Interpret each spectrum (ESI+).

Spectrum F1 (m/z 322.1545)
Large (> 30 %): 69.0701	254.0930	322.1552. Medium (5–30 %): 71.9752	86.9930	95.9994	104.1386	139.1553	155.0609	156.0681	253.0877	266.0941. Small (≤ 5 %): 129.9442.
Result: Tentatively C=CC(C)(C)c1[nH]c2ccccc2c1C=c1nc(O)c(=C)[nH]c1=O or a related isomer (C19H19N3O2, [M+H]+). Class: Indoles and derivatives. Estimated probability 0.52. RT 18.0 min.
Structure candidates for C19H19N3O2 [M+H]+, most likely first: C=CC(C)(C)c1[nH]c2ccccc2c1C=c1nc(O)c(=C)[nH]c1=O, p=0.38; other, p=0.62
Peak formulas, by exact mass: 322.1552 C19H20N3O2+ precursor; 254.0930 C14H12N3O2+ (C5H8 lost); 155.0609 C10H7N2+ (C9H13NO2 lost); 69.0701 C5H9+

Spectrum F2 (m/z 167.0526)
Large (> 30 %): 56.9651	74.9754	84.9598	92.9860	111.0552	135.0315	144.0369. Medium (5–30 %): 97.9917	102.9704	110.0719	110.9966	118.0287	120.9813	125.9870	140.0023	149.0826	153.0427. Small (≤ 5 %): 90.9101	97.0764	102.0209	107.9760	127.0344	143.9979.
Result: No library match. Formula: undetermined. RT 7.0 min.

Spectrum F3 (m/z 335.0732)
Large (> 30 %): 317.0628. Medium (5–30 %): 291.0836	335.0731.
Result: Tentative composition C14H16NaO8+. A better scan would help confirm this. Estimated probability 0.70. RT 7.1 min.
Peak formulas, by exact mass: 335.0731 C14H16NaO8+ precursor; 317.0628 C14H14NaO7+ (H2O lost); 291.0836 C13H16NaO6+ (CO2 lost)

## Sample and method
Study design: Solid-state fermentation of Fuzhuan brick tea with Eurotium cristatum was followed over several days under different temperatures and moisture contents. The design compares fermentation time, temperature and initial moisture, with blanks, media controls and QC runs.
Sample metadata: run type: pooled QC
Project: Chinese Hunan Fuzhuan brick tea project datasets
Keywords: dark tea, solid fermentation, Fuzhuan brick tea
